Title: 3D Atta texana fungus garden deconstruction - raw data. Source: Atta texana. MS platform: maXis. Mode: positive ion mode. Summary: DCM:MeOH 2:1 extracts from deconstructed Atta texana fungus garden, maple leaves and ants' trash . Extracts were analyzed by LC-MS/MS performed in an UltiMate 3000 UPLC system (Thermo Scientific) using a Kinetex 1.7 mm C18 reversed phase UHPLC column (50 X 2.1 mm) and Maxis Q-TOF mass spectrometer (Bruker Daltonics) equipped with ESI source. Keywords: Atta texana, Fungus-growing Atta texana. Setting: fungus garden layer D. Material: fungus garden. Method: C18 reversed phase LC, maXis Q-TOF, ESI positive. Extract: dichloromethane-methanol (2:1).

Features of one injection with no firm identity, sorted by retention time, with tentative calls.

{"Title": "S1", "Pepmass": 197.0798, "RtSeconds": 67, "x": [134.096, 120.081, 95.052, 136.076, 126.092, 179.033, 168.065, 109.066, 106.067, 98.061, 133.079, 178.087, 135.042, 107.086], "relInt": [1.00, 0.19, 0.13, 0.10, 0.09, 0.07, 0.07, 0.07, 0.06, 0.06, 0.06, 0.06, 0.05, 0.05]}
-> By mass alone: 136.076 C8H10NO+, 134.096 C9H12N+, 120.081 C8H10N+. No formula scored well. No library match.

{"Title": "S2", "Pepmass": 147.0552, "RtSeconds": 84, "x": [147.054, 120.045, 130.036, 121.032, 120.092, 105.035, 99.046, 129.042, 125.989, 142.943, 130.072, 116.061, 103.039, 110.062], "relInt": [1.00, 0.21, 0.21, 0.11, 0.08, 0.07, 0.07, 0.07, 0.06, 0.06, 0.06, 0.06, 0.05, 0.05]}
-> Ion C8H7N2O+, likely [M+H]+ of C8H6N2O; structure open.

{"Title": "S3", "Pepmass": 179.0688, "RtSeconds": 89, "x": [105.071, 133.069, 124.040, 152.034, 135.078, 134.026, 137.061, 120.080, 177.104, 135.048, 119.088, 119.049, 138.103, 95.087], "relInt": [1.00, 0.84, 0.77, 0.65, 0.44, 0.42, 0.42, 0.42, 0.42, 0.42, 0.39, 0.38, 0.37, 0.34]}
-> Losses from the precursor: C2H4O2 to 119.049. By mass alone: 124.040 C6H6NO2+. No formula scored well. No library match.
